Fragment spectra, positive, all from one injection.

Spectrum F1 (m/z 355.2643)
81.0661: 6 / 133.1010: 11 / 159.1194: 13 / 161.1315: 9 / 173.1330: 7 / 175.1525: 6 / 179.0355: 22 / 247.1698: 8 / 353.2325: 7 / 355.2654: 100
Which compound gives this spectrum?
The ion is C24H35O2+. Eluted at 5.3 min.

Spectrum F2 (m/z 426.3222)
133.1019: 15 <C10H13+> / 199.1474: 18 <C15H19+> / 355.2632: 82 <C24H35O2+ (loss of H9NO3)> / 356.2672: 18 / 371.2578: 14 / 373.2756: 100 <C24H37O3+ (loss of 2 H2O + NH3)> / 374.2745: 18 / 391.2869: 35 <C24H39O4+ (loss of H2O + NH3)> / 392.2847: 32 / 424.3020: 14
What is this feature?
[M+NH4]+ of C24H40O5; probably cholic acid, CC(CCC(=O)O)C1CCC2C3C(O)CC4CC(O)CCC4(C)C3CC(O)C12C or a near isomer. Likely class: Steroids and steroid derivatives. (p = 0.85). Eluted at 5.3 min.
Chance of each structure for C24H40O5 [M+NH4]+: 0.34 cholic acid, CC(CCC(=O)O)C1CCC2C3C(O)CC4CC(O)CCC4(C)C3CC(O)C12C | 0.16 Muricholic acid, CC(CCC(=O)O)C1CCC2C3C(O)C(O)C4CC(O)CCC4(C)C3CCC12C | 0.05 1,3,12-Trihydroxycholan-24-oic acid, CC(CCC(=O)O)C1CCC2C3CCC4CC(O)CC(O)C4(C)C3CC(O)C12C | 0.04 avicholic acid, CC(CCC(=O)O)C1C(O)CC2C3C(O)CC4CC(O)CCC4(C)C3CCC21C | 0.04 6a,12a-Dihydroxylithocholic acid, CC(CCC(=O)O)C1CCC2C3CC(O)C4CC(O)CCC4(C)C3CC(O)C12C | 0.37 not listed

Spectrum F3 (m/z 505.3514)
133.1006: 38 <C10H13+> / 175.1488: 30 <C13H19+> / 187.1487: 31 <C14H19+> / 199.1485: 39 <C15H19+> / 433.3071: 32 <C30H41O2+ (loss of H8O4)> / 439.3198: 31 <C29H43O3+ (loss of CH6O3)> / 451.3168: 51 <C30H43O3+ (loss of 3 H2O)> / 469.3297: 100 <C30H45O4+ (loss of 2 H2O)> / 487.3410: 47 <C30H47O5+ (loss of H2O)> / 503.3425: 29
What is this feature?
Best ion formula, uncertain: C30H49O6+. (p = 0.83). Eluted at 5.4 min.

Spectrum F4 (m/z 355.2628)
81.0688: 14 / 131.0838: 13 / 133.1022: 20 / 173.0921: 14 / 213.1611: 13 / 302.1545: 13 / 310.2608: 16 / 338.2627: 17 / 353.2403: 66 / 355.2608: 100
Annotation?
The ion is C24H35O2+. A better scan would help confirm this. Much of the strong signal is not assigned to this ion. Eluted at 5.4 min.

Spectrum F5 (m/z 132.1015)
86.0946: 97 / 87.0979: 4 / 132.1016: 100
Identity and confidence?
Best ion formula, uncertain: C6H14NO2+. A better scan would help confirm this. Eluted at 5.4 min.

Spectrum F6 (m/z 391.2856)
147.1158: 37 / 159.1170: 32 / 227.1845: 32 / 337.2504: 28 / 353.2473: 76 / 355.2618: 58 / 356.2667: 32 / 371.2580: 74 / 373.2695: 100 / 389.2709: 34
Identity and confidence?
The ion is C24H39O4+. Eluted at 5.4 min.

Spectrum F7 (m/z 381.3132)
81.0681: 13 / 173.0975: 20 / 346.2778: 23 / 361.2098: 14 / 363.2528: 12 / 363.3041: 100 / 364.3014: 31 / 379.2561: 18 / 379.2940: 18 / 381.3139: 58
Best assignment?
Best ion formula, uncertain: C22H41N2O3+. A better scan would help confirm this. Eluted at 5.4 min.

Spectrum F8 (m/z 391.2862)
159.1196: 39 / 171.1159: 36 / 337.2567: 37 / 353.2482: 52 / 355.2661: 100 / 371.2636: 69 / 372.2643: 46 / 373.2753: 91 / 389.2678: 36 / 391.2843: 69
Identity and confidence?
The ion is C24H39O4+. Eluted at 5.5 min.

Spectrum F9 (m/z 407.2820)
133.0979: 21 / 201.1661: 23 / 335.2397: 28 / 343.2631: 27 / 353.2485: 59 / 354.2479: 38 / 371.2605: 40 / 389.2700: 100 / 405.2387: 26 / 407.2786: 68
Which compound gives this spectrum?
Best ion formula, uncertain: C24H39O5+. Eluted at 5.5 min.

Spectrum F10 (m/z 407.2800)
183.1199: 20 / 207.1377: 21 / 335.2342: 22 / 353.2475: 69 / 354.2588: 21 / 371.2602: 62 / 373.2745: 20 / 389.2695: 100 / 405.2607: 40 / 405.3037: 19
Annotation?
Precursor loses H2O to 389.2695, 3 H2O to 353.2475. Tentative formulas, best first: C24H39O5+ 0.95. If C24H39O5+: fragment formulas: 389.2695 C24H37O4+, 371.2602 C24H35O3+, 353.2475 C24H33O2+, 335.2342 C24H31O+, 207.1377 C13H19O2+. Eluted at 5.5 min.

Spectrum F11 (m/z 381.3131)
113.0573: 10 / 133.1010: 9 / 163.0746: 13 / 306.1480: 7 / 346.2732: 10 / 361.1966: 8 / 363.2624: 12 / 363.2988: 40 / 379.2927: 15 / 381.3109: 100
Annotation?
Best ion formula, uncertain: C22H41N2O3+. Eluted at 5.5 min.

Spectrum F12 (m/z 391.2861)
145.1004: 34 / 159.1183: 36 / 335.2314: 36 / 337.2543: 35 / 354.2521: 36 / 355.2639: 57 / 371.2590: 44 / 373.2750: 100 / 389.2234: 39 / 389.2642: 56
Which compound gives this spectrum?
The ion is C24H39O4+. Much of the strong signal is not assigned to this ion. Eluted at 5.5 min.

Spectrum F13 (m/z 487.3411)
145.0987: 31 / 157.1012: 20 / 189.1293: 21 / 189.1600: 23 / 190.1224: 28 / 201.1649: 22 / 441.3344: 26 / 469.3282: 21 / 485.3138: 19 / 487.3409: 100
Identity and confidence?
The ion is C30H47O5+. A better scan would help confirm this. Eluted at 5.5 min.

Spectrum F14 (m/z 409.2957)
133.0991: 13 / 147.1169: 12 <C11H15+> / 223.1488: 11 <C17H19+> / 337.2508: 14 <C24H33O+ (loss of H8O4)> / 353.2480: 22 / 355.2644: 93 <C24H35O2+ (loss of 3 H2O)> / 356.2723: 16 / 373.2728: 100 <C24H37O3+ (loss of 2 H2O)> / 391.2828: 18 <C24H39O4+ (loss of H2O)> / 407.2755: 21
Which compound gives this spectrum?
[M+H]+ of C24H40O5; probably Muricholic acid, CC(CCC(=O)O)C1CCC2C3C(O)C(O)C4CC(O)CCC4(C)C3CCC12C or a near isomer. (p = 0.77). Eluted at 5.6 min.
Chance of each structure for C24H40O5 [M+H]+: 0.17 Muricholic acid, CC(CCC(=O)O)C1CCC2C3C(O)C(O)C4CC(O)CCC4(C)C3CCC12C | 0.04 3alpha,11beta,12beta-Trihydroxy-5beta-cholan-24-oic Acid, CC(CCC(=O)O)C1CCC2C3CCC4CC(O)CCC4(C)C3C(O)C(O)C12C | 0.03 3beta,5alpha,6beta-Trihydroxycholan-24-oic Acid, CC(CCC(=O)O)C1CCC2C3CC(O)C4(O)CC(O)CCC4(C)C3CCC12C | 0.76 not listed

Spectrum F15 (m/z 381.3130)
151.0751: 6 <C9H11O2+> / 163.0764: 6 <C10H11O2+> / 257.1884: 5 / 275.2002: 9 / 292.2271: 14 <C18H30NO2+ (loss of C4H11NO)> / 346.2782: 15 / 347.2835: 5 / 363.3014: 67 <C22H39N2O2+ (loss of H2O)> / 364.3040: 9 / 381.3122: 100 <C22H41N2O3+ (precursor)>
Best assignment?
Best ion formula, uncertain: C22H41N2O3+. (p = 0.82). Eluted at 5.6 min.

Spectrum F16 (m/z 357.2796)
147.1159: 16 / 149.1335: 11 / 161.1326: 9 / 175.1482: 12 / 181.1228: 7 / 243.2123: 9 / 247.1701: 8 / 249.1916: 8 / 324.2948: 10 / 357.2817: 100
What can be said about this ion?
Best ion formula, uncertain: C24H37O2+. Eluted at 5.6 min.

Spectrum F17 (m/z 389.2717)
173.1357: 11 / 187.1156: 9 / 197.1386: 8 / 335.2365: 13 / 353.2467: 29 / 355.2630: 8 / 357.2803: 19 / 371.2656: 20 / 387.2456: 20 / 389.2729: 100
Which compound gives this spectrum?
Precursor loses 3 H2O to 335.2365. Eluted at 5.6 min.

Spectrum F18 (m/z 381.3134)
151.0763: 18 <C9H11O2+> / 152.0820: 5 / 163.0789: 7 / 275.2010: 11 / 292.2259: 9 <C18H30NO2+ (loss of C4H11NO)> / 346.2766: 33 <C22H36NO2+ (loss of H2O + NH3)> / 347.2801: 6 / 363.3031: 74 <C22H39N2O2+ (loss of H2O)> / 364.3072: 15 / 381.3127: 100 <C22H41N2O3+ (precursor)>
Best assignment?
Best ion formula, uncertain: C22H41N2O3+. (p = 0.82). Eluted at 5.6 min.

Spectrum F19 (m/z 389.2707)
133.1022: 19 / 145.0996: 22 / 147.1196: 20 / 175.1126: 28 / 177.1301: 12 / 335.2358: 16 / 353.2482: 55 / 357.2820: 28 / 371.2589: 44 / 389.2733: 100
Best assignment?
Precursor loses H2O to 371.2589, 2 H2O to 353.2482, 3 H2O to 335.2358. Fragments with one fitting formula: 133.1022 C10H13+. Tentative formulas, best first: C21H41O4S+ 0.10. Eluted at 5.6 min.

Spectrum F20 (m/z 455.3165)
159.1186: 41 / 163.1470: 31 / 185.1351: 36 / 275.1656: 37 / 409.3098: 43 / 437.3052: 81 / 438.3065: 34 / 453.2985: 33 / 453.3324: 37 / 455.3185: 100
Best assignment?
Best ion formula, uncertain: C29H43O4+. Eluted at 5.6 min.

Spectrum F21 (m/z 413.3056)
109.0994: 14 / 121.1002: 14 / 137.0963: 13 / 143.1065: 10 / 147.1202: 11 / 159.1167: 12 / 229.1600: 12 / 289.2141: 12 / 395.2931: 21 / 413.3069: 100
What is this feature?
The ion is C27H41O3+. Eluted at 5.6 min.

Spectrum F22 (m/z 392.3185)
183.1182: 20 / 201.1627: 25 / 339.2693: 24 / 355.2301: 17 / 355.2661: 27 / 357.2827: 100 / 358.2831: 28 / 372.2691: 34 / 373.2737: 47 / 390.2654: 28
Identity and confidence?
The ion is C24H42NO3+. A better scan would help confirm this. Eluted at 5.6 min.

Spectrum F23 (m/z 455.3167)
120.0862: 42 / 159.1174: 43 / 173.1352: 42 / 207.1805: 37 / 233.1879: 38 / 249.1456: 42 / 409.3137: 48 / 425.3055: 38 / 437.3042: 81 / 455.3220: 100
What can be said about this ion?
Precursor loses H2O to 437.3042, CH2O to 425.3055. Fragments with one fitting formula: 159.1174 C12H15+. Tentative formulas, best first: C22H48O7P+ 0.21. Eluted at 5.6 min.

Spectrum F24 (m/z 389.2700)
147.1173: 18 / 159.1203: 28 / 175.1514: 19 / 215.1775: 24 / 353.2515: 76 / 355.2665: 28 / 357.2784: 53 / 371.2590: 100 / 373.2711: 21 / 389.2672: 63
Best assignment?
The ion is C24H37O4+. Eluted at 5.6 min.

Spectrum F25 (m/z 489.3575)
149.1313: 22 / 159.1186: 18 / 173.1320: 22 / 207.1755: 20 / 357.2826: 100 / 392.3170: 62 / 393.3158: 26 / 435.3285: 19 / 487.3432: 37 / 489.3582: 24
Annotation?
Best ion formula, uncertain: C30H49O5+. Eluted at 5.6 min.

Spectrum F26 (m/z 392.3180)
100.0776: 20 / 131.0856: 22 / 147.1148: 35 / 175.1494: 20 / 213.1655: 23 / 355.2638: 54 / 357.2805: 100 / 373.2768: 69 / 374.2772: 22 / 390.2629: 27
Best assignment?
Best ion formula, uncertain: C24H42NO3+. Much of the strong signal is not assigned to this ion. Eluted at 5.7 min.

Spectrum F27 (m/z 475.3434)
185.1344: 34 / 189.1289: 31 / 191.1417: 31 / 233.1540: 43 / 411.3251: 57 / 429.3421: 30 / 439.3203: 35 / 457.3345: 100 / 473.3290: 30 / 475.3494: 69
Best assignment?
Precursor loses 2 H2O to 439.3203, CH2O2 + H2O to 411.3251. Eluted at 5.7 min.

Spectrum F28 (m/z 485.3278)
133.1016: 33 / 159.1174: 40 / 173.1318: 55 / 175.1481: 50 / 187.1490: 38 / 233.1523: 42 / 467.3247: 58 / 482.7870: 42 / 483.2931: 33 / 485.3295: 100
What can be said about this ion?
Best ion formula, uncertain: C30H45O5+. Eluted at 5.7 min.

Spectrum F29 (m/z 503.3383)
173.1335: 24 <C13H17+> / 175.1500: 26 / 187.1494: 33 <C14H19+> / 201.1657: 24 / 247.1714: 31 / 421.3097: 29 <C29H41O2+ (loss of CH6O4)> / 449.3110: 24 / 467.3152: 42 <C30H43O4+ (loss of 2 H2O)> / 485.3274: 100 <C30H45O5+ (loss of H2O)> / 503.3351: 35 <C30H47O6+ (precursor)>
What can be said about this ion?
Likely formula C30H46O6 ([M+H]+, ion C30H47O6+). (p = 0.85). Eluted at 5.7 min.

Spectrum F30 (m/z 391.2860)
121.1024: 8 <C9H13+> / 159.1187: 16 / 213.1672: 10 / 337.2549: 20 <C24H33O+ (loss of 3 H2O)> / 355.2647: 100 <C24H35O2+ (loss of 2 H2O)> / 356.2672: 17 / 357.2718: 8 / 373.2753: 44 <C24H37O3+ (loss of H2O)> / 374.2798: 14 / 391.2898: 10
Best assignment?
The ion is C24H39O4+. A better scan would help confirm this. (p = 0.97). Eluted at 5.7 min.

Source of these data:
Source: Mus musculus
Mass spectrometer: maXis
Preparation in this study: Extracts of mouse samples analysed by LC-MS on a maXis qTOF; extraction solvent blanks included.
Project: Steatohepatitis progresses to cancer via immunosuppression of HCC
